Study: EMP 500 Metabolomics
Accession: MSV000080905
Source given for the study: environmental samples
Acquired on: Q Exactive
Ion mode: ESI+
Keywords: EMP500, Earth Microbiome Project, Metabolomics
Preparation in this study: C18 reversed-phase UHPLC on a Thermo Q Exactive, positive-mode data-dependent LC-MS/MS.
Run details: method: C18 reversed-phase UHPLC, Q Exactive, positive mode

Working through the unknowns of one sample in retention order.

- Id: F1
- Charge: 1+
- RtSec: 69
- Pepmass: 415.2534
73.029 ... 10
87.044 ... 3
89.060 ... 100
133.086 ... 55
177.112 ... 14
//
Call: Tentatively Nonaethylene glycol, OCCOCCOCCOCCOCCOCCOCCOCCOCCO (C18H38O10, [M+H]+). Class: Organooxygen compounds. Estimated probability 0.65.
Ranked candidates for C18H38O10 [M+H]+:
Nonaethylene glycol, OCCOCCOCCOCCOCCOCCOCCOCCOCCO: 65%
none of these: 35%

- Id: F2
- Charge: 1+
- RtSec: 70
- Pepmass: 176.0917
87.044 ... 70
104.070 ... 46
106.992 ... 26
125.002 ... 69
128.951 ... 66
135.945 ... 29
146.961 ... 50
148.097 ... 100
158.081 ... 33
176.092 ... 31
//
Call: Best ion formula, uncertain: C7H14NO4+. Much of the strong signal is not assigned to this ion.

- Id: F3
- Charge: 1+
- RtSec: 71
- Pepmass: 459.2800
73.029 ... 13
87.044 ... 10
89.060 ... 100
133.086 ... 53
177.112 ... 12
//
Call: Tentatively decaethylene glycol, OCCOCCOCCOCCOCCOCCOCCOCCOCCOCCO (C20H42O11, [M+H]+). Class: Organooxygen compounds. Estimated probability 0.66.
Ranked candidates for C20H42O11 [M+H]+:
decaethylene glycol, OCCOCCOCCOCCOCCOCCOCCOCCOCCOCCO: 66%
none of these: 34%

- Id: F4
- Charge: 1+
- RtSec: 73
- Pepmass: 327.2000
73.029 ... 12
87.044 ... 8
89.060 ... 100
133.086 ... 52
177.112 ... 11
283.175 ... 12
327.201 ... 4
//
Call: Likely heptaethylene glycol, OCCOCCOCCOCCOCCOCCOCCO (C14H30O8, [M+H]+). Class: Organooxygen compounds. Estimated probability 0.74.
Ranked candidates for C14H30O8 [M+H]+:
heptaethylene glycol, OCCOCCOCCOCCOCCOCCOCCO: 74%
none of these: 26%

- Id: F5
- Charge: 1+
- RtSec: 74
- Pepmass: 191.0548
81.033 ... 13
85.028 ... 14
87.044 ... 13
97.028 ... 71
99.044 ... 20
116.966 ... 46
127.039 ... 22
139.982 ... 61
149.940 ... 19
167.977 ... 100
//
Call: Composition C7H11O6+; not identified further. Much of the strong signal is not assigned to this ion.

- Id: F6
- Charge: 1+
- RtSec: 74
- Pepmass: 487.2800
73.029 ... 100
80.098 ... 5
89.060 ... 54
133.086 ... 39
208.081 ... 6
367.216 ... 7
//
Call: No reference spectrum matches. Candidate ion formulas, none certain: C27H39N2O6+ 0.53. By mass alone: 133.086 C6H13O3+, 89.060 C4H9O2+, 73.029 C3H5O2+.

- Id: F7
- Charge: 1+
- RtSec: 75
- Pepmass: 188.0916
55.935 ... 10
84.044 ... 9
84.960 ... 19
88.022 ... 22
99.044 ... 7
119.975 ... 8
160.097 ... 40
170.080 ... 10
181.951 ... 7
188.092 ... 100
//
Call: Likely formula C8H13NO4 ([M+H]+, ion C8H14NO4+).

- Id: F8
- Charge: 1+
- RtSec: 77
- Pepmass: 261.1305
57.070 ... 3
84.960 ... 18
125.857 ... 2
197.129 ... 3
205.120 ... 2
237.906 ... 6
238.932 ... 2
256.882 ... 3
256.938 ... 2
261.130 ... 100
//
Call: Composition C10H22NaO6+; not identified further. This ion alone may not settle the call.

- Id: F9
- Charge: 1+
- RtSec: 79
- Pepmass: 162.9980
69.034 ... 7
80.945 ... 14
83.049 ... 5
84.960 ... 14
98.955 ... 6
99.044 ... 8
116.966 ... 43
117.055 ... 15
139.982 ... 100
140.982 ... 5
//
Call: Reads as inorganic or metal-containing ion. A better scan would help confirm this. Estimated probability 0.78.

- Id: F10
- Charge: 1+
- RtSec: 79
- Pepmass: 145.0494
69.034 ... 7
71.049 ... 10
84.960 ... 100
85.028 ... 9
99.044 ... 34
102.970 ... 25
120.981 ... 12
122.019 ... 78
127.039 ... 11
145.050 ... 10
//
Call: Best ion formula, uncertain: C6H9O4+. Much of the strong signal is not assigned to this ion.

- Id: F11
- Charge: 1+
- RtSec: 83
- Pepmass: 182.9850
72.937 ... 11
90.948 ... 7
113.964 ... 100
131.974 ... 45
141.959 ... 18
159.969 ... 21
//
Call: Reads as inorganic or metal-containing ion. Estimated probability 0.80.

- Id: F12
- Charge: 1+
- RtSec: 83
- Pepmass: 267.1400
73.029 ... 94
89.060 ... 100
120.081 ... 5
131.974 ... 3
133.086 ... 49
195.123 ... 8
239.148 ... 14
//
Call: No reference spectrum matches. Formula: undetermined. By mass alone: 89.060 C4H9O2+, 73.029 C3H5O2+.

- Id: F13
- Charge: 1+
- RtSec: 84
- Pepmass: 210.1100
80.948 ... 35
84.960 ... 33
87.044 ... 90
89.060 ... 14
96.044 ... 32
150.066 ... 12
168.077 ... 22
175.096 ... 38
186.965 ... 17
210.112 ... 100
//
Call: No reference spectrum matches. Formula: undetermined. By mass alone: 89.060 C4H9O2+, 87.044 C4H7O2+.

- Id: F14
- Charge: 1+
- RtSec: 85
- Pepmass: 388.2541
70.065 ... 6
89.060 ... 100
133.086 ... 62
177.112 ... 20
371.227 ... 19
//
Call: Likely Octaethylene glycol, OCCOCCOCCOCCOCCOCCOCCOCCO (C16H34O9, [M+NH4]+). Class: Organooxygen compounds. Estimated probability 0.90.
Ranked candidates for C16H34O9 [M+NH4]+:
Octaethylene glycol, OCCOCCOCCOCCOCCOCCOCCOCCO: 90%
none of these: 10%

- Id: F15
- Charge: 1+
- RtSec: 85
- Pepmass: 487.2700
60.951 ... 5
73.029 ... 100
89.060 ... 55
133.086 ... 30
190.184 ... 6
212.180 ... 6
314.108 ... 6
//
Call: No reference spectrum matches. Formula: undetermined. By mass alone: 89.060 C4H9O2+, 73.029 C3H5O2+.

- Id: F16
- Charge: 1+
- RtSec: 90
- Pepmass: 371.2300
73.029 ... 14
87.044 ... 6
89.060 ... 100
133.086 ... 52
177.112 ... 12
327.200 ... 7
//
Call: Likely Octaethylene glycol, OCCOCCOCCOCCOCCOCCOCCOCCO or a close isomer (C16H34O9, [M+H]+). Estimated probability 0.77.
Ranked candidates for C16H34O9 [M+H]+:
Octaethylene glycol, OCCOCCOCCOCCOCCOCCOCCOCCO: 46%
none of these: 54%

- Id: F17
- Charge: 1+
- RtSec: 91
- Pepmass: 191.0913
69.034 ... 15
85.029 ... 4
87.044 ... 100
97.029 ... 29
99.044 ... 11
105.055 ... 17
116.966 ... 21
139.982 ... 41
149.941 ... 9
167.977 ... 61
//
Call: Likely formula C8H14O5 ([M+H]+, ion C8H15O5+). Estimated probability 0.86.
Ranked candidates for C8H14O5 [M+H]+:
CC(O)CC(=O)OC(C)CC(=O)O: 19%
none of these: 81%

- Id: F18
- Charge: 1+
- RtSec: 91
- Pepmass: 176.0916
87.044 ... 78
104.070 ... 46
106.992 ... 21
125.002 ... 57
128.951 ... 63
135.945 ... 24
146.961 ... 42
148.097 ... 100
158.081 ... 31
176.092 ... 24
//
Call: Best ion formula, uncertain: C7H14NO4+. Estimated probability 0.55.

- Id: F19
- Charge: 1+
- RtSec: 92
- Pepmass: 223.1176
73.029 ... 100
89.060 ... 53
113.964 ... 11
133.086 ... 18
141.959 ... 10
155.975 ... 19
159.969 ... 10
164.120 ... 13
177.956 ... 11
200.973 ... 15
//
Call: Tentatively 2-[2-[2-(2-hydroxyethoxy)ethoxy]ethoxy]ethyl formate, O=COCCOCCOCCOCCO (C9H18O6, [M+H]+). Class: Carboxylic acids and derivatives. Estimated probability 0.50.
Ranked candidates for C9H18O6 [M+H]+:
2-[2-[2-(2-hydroxyethoxy)ethoxy]ethoxy]ethyl formate, O=COCCOCCOCCOCCO: 50%
none of these: 50%

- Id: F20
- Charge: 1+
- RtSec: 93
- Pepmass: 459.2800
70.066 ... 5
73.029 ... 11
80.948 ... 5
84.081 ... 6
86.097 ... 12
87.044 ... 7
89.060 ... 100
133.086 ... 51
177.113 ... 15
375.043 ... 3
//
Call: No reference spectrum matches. Candidate ion formulas, none certain: C21H39N4O7+ 0.11. By mass alone: 89.060 C4H9O2+, 87.044 C4H7O2+, 86.097 C5H12N+, 84.081 C5H10N+, 73.029 C3H5O2+.

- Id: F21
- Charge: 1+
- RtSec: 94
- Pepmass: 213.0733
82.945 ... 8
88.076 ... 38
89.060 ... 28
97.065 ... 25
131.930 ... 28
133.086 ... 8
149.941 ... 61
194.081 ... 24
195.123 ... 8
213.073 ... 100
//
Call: Best ion formula, uncertain: C8H14NaO5+. This ion alone may not settle the call.

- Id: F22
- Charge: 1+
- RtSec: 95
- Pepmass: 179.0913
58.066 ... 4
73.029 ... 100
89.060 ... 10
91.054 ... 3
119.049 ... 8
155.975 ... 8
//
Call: Best ion formula, uncertain: C7H15O5+. Estimated probability 0.63.
Ranked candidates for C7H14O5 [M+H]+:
2-[2-(2-hydroxyethoxy)ethoxy]ethyl formate, O=COCCOCCOCCO: 40%
none of these: 60%

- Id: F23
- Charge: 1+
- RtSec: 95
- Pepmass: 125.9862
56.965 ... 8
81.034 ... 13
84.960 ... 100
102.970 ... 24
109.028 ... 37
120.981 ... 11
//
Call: Likely calcium adduct ion: CaC3H4NO2+. Estimated probability 0.65.

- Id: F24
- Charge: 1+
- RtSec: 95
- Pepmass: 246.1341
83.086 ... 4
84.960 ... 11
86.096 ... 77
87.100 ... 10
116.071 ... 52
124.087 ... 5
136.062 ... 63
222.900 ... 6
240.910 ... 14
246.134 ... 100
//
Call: Composition C11H20NO5+; not identified further. A better scan would help confirm this. Estimated probability 0.91.

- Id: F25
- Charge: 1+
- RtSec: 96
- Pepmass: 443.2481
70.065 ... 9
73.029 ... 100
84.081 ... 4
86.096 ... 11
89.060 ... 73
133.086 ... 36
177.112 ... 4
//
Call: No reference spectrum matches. Candidate ion formulas, none certain: C20H35N4O7+ 0.09. By mass alone: 133.086 C6H13O3+, 89.060 C4H9O2+, 86.096 C5H12N+, 73.029 C3H5O2+, 70.065 C4H8N+.

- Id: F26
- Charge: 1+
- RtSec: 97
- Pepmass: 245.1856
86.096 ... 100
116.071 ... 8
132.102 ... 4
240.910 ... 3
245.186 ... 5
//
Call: Tentatively H-Leu-Ile-OH, CCC(C)C(NC(=O)C(N)CC(C)C)C(=O)O or a related isomer (C12H24N2O3, [M+H]+). Class: Carboxylic acids and derivatives. Estimated probability 0.52.
Ranked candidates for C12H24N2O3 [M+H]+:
Isoleucylisoleucine, CCC(C)C(N)C(=O)NC(C(=O)O)C(C)CC: 6%
Leucylleucine, CC(C)CC(N)C(=O)NC(CC(C)C)C(=O)O: 5%
H-Leu-Ile-OH, CCC(C)C(NC(=O)C(N)CC(C)C)C(=O)O: 5%
H-Ile-Leu-OH, CCC(C)C(N)C(=O)NC(CC(C)C)C(=O)O: 4%
none of these: 80%

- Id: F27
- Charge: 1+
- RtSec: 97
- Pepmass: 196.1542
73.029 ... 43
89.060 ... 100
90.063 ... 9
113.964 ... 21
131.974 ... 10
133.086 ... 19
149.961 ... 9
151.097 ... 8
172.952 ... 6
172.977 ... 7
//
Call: Best ion formula, uncertain: C8H22NO4+. A better scan would help confirm this. Estimated probability 0.72.

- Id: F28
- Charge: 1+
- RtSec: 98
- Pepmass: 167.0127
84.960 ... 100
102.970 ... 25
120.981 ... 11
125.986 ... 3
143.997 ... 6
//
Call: Reads as inorganic or metal-containing ion. Estimated probability 0.80.

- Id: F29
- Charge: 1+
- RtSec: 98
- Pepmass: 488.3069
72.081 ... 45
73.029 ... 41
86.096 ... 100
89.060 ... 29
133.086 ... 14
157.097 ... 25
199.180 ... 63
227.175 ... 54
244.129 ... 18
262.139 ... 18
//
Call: Best ion formula, uncertain: C22H42N5O7+. This ion alone may not settle the call. Estimated probability 0.58.

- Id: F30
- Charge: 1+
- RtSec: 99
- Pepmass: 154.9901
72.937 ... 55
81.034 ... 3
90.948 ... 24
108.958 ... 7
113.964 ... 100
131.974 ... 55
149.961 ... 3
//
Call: Reads as inorganic or metal-containing ion. Estimated probability 0.80.
